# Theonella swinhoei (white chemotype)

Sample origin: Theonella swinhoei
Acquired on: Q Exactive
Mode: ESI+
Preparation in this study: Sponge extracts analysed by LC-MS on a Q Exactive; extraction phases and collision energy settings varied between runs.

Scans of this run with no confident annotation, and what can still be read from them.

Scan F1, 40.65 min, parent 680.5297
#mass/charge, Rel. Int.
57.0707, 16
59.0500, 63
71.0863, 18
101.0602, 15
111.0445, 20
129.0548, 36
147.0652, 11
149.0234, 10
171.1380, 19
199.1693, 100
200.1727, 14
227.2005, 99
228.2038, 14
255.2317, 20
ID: Fragments with one fitting formula: 129.0548 C6H9O3+, 111.0445 C6H7O2+, 101.0602 C5H9O2+, 71.0863 C5H11+, 59.0500 C3H7O+, 57.0707 C4H9+. No confident formula. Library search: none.

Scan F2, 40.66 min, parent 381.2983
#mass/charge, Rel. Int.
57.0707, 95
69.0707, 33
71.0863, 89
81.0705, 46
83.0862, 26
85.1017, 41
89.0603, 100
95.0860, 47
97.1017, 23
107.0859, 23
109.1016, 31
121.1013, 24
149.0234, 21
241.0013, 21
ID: Fragments with one fitting formula: 121.1013 C9H13+, 109.1016 C8H13+, 107.0859 C8H11+, 97.1017 C7H13+, 95.0860 C7H11+, 89.0603 C4H9O2+, 85.1017 C6H13+, 83.0862 C6H11+, 81.0705 C6H9+, 71.0863 C5H11+, 69.0707 C5H9+. Often a marker: 89.0603 (polyethylene glycol unit); isomers are possible. No confident formula. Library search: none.

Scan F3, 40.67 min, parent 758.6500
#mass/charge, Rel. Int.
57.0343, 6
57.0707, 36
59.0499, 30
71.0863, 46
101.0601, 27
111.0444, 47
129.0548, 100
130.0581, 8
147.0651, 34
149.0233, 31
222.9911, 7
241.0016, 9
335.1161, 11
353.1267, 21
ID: Fragments with one fitting formula: 129.0548 C6H9O3+, 111.0444 C6H7O2+, 101.0601 C5H9O2+, 71.0863 C5H11+, 59.0499 C3H7O+, 57.0707 C4H9+, 57.0343 C3H5O+. No confident formula. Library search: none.

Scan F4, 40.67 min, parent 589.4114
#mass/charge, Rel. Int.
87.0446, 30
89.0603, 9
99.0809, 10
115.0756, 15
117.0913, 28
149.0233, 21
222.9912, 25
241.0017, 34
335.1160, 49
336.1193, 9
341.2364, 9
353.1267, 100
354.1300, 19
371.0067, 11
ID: Fragments with one fitting formula: 117.0913 C6H13O2+, 115.0756 C6H11O2+, 99.0809 C6H11O+, 89.0603 C4H9O2+, 87.0446 C4H7O2+. No confident formula. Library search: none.

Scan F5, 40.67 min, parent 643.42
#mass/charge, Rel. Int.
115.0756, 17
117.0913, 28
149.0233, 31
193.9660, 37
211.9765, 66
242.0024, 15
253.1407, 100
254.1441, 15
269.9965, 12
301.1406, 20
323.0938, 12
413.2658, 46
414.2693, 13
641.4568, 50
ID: Fragments with one fitting formula: 117.0913 C6H13O2+, 115.0756 C6H11O2+. No confident formula. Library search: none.

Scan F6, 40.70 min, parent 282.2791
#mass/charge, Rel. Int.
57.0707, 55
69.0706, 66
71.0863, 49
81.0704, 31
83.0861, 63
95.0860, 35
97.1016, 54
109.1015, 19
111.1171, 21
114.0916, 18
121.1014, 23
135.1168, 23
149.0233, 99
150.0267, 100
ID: Fragments with one fitting formula: 114.0916 C6H12NO+, 111.1171 C8H15+, 109.1015 C8H13+, 97.1016 C7H13+, 95.0860 C7H11+, 83.0861 C6H11+, 81.0704 C6H9+, 71.0863 C5H11+, 69.0706 C5H9+, 57.0707 C4H9+. No confident formula. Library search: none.

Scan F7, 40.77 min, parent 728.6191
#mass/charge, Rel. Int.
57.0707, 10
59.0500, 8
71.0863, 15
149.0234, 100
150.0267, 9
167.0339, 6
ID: Fragments with one fitting formula: 71.0863 C5H11+, 59.0500 C3H7O+. No confident formula. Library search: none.

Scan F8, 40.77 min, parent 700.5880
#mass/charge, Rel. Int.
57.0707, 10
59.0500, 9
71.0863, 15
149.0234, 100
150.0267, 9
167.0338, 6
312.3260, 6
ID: Fragments with one fitting formula: 71.0863 C5H11+, 59.0500 C3H7O+, 57.0707 C4H9+. No confident formula. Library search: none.

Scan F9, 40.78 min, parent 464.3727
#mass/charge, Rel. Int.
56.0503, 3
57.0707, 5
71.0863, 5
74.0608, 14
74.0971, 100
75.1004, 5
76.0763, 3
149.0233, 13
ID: Fragments with one fitting formula: 74.0971 C4H12N+, 74.0608 C3H8NO+. No confident formula. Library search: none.

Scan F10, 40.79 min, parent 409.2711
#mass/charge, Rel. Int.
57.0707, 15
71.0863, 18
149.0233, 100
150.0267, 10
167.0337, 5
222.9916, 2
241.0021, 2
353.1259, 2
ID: Fragments with one fitting formula: 71.0863 C5H11+, 57.0707 C4H9+. No confident formula. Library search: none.

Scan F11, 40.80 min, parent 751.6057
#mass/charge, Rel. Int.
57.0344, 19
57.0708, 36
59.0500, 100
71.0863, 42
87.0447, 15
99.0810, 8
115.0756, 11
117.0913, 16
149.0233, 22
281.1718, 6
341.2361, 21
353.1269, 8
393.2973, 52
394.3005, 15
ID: Fragments with one fitting formula: 117.0913 C6H13O2+, 115.0756 C6H11O2+, 99.0810 C6H11O+, 87.0447 C4H7O2+, 71.0863 C5H11+, 59.0500 C3H7O+. No confident formula. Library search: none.

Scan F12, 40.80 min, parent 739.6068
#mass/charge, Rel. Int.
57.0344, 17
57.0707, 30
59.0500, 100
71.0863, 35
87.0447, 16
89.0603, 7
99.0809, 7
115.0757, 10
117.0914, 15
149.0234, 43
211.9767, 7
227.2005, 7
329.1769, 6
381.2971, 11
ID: Fragments with one fitting formula: 117.0914 C6H13O2+, 115.0757 C6H11O2+, 99.0809 C6H11O+, 89.0603 C4H9O2+, 87.0447 C4H7O2+, 71.0863 C5H11+, 59.0500 C3H7O+. No confident formula. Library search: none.

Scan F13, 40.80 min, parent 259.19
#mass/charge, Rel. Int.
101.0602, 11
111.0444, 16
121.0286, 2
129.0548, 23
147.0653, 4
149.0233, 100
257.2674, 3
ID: Fragments with one fitting formula: 129.0548 C6H9O3+, 101.0602 C5H9O2+. No confident formula. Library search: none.

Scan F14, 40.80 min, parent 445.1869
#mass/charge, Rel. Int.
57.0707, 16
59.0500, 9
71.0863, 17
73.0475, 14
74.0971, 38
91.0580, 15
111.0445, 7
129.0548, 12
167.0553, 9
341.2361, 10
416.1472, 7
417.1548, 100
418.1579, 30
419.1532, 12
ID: Fragments with one fitting formula: 129.0548 C6H9O3+, 111.0445 C6H7O2+, 74.0971 C4H12N+, 71.0863 C5H11+, 59.0500 C3H7O+, 57.0707 C4H9+. No confident formula. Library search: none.

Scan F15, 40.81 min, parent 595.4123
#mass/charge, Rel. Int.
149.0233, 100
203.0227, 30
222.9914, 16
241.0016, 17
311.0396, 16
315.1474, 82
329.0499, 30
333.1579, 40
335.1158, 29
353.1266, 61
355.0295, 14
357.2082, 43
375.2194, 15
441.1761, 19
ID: No confident formula. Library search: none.

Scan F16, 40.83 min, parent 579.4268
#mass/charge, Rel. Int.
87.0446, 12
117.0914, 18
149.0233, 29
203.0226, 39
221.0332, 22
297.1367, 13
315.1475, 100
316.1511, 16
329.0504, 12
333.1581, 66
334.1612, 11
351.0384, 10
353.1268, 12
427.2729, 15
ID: Fragments with one fitting formula: 117.0914 C6H13O2+, 87.0446 C4H7O2+. No confident formula. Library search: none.

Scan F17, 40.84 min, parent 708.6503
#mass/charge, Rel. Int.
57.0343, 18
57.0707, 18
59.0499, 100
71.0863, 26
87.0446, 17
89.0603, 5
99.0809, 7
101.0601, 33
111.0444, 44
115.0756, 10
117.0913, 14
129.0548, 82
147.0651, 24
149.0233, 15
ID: Fragments with one fitting formula: 129.0548 C6H9O3+, 117.0913 C6H13O2+, 115.0756 C6H11O2+, 111.0444 C6H7O2+, 101.0601 C5H9O2+, 99.0809 C6H11O+, 87.0446 C4H7O2+, 71.0863 C5H11+, 59.0499 C3H7O+, 57.0707 C4H9+, 57.0343 C3H5O+. No confident formula. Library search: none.

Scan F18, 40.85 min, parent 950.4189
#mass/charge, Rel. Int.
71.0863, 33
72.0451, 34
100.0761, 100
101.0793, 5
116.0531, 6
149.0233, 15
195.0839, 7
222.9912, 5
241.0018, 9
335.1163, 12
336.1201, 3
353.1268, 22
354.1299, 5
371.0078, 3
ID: Fragments with one fitting formula: 100.0761 C5H10NO+, 72.0451 C3H6NO+, 71.0863 C5H11+. No confident formula. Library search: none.

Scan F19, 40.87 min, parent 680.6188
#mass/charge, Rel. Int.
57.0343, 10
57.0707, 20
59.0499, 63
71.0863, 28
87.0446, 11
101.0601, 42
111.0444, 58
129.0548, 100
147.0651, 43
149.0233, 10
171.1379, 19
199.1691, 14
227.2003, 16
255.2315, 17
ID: Fragments with one fitting formula: 129.0548 C6H9O3+, 111.0444 C6H7O2+, 101.0601 C5H9O2+, 87.0446 C4H7O2+, 71.0863 C5H11+, 59.0499 C3H7O+, 57.0707 C4H9+, 57.0343 C3H5O+. No confident formula. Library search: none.

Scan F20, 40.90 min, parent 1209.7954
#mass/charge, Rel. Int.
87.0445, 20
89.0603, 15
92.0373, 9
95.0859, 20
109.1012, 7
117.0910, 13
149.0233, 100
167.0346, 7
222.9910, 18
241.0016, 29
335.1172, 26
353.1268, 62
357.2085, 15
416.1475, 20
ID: Fragments with one fitting formula: 109.1012 C8H13+, 95.0859 C7H11+, 89.0603 C4H9O2+, 87.0445 C4H7O2+. No confident formula. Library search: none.

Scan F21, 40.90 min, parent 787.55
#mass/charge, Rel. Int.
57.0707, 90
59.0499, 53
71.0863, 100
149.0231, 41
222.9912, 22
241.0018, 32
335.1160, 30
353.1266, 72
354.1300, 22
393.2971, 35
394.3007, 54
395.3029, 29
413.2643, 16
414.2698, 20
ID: Fragments with one fitting formula: 71.0863 C5H11+, 59.0499 C3H7O+, 57.0707 C4H9+. No confident formula. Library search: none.

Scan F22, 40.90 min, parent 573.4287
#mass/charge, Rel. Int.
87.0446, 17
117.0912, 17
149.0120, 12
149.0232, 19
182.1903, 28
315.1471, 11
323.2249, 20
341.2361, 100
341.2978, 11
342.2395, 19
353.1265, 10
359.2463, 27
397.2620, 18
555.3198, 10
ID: Fragments with one fitting formula: 117.0912 C6H13O2+, 87.0446 C4H7O2+. No confident formula. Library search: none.

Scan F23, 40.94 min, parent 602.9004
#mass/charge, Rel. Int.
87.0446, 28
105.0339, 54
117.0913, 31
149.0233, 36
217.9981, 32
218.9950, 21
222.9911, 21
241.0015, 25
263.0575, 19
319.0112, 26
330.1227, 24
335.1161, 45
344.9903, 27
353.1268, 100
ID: Fragments with one fitting formula: 117.0913 C6H13O2+, 87.0446 C4H7O2+. No confident formula. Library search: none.

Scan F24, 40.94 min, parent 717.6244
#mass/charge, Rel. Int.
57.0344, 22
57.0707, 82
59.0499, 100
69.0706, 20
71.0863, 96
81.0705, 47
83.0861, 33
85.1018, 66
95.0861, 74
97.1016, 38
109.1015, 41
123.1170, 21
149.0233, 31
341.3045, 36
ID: Fragments with one fitting formula: 123.1170 C9H15+, 109.1015 C8H13+, 97.1016 C7H13+, 95.0861 C7H11+, 85.1018 C6H13+, 83.0861 C6H11+, 81.0705 C6H9+, 71.0863 C5H11+, 69.0706 C5H9+, 59.0499 C3H7O+, 57.0707 C4H9+. No confident formula. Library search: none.

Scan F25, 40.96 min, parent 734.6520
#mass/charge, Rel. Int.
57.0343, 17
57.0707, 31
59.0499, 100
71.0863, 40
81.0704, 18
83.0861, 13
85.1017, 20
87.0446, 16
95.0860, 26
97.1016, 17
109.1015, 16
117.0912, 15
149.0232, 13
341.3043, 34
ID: Fragments with one fitting formula: 117.0912 C6H13O2+, 109.1015 C8H13+, 97.1016 C7H13+, 95.0860 C7H11+, 87.0446 C4H7O2+, 85.1017 C6H13+, 83.0861 C6H11+, 81.0704 C6H9+, 71.0863 C5H11+, 59.0499 C3H7O+, 57.0707 C4H9+, 57.0343 C3H5O+. No confident formula. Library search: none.

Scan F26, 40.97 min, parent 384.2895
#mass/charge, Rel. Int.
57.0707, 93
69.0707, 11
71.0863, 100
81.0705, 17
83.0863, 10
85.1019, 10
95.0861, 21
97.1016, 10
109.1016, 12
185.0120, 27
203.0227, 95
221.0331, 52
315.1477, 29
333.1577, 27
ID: Fragments with one fitting formula: 109.1016 C8H13+, 97.1016 C7H13+, 95.0861 C7H11+, 85.1019 C6H13+, 83.0863 C6H11+, 81.0705 C6H9+, 71.0863 C5H11+, 69.0707 C5H9+. No confident formula. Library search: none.

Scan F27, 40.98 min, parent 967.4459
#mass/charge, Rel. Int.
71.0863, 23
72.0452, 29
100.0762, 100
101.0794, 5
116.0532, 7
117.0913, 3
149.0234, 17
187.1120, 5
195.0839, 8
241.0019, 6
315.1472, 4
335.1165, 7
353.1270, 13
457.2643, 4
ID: Fragments with one fitting formula: 100.0762 C5H10NO+, 72.0452 C3H6NO+, 71.0863 C5H11+. No confident formula. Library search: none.

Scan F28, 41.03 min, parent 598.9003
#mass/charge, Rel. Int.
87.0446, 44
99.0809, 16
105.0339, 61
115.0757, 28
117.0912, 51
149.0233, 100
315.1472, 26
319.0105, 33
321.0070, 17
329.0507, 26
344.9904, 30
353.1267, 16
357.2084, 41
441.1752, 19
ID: Fragments with one fitting formula: 117.0912 C6H13O2+, 115.0757 C6H11O2+, 99.0809 C6H11O+, 87.0446 C4H7O2+. No confident formula. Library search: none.

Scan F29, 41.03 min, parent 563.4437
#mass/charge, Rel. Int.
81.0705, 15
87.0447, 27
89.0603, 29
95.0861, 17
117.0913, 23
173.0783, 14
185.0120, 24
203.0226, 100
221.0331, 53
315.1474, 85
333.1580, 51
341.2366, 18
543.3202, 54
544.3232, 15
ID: Fragments with one fitting formula: 117.0913 C6H13O2+, 95.0861 C7H11+, 89.0603 C4H9O2+, 87.0447 C4H7O2+, 81.0705 C6H9+. Often a marker: 89.0603 (polyethylene glycol unit); isomers are possible. No confident formula. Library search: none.
